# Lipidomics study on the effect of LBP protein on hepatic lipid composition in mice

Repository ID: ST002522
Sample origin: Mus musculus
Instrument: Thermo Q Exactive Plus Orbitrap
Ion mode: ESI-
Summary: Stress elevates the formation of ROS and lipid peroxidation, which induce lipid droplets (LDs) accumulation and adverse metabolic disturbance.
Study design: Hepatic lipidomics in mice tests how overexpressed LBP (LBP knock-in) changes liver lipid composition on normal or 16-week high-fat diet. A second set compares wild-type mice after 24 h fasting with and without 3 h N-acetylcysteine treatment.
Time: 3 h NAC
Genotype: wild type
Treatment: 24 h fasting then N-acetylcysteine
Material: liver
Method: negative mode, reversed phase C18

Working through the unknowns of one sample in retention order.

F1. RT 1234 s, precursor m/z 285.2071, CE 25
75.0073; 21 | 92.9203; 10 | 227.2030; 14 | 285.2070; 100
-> Tentative composition C16H29O4-.

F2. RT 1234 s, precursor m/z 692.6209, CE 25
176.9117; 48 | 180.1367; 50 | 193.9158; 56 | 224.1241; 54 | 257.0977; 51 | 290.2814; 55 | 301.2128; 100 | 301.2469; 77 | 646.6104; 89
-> Tentative composition C43H82NO5-. Much of the strong signal is not assigned to this ion.

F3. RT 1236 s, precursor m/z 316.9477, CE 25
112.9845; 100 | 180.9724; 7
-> Reads as salt cluster ion (C5HO6F6Na2-). Confidence 0.95.

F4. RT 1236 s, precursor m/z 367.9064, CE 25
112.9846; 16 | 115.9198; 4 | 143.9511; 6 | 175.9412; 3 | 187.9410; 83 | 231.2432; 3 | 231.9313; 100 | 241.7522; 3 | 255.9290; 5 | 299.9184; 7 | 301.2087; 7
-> Likely inorganic or metal-containing ion. Confidence 0.80.

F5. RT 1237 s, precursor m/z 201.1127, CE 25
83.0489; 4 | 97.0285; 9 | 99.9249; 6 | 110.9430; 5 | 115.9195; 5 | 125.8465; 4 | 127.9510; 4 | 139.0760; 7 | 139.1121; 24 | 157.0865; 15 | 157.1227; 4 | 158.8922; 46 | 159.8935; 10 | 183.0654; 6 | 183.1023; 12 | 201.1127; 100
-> Tentative composition C10H17O4-. This scan alone may not settle the call. The spectrum may be mixed.

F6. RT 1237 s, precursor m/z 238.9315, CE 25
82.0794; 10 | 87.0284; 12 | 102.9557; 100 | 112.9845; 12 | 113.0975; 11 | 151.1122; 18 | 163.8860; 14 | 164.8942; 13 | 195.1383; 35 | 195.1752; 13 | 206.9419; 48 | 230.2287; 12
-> Likely inorganic or metal-containing ion. Confidence 0.80. The spectrum may be mixed.

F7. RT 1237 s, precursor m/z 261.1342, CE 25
90.9323; 19 | 125.0963; 46 = C8H13O- | 146.9224; 12 | 152.0477; 16 | 187.0970; 100 = C9H15O4- | 215.0088; 13 | 261.1364; 50 = C12H21O6- (precursor)
-> Tentative composition C12H21O6-. Confidence 0.85.

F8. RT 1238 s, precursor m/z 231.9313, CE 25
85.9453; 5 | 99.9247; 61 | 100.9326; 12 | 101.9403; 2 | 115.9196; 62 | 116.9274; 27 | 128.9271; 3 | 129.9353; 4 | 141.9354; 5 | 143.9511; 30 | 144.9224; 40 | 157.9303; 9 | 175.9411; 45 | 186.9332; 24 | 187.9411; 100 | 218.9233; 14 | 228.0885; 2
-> Likely inorganic or metal-containing ion. Confidence 0.80.
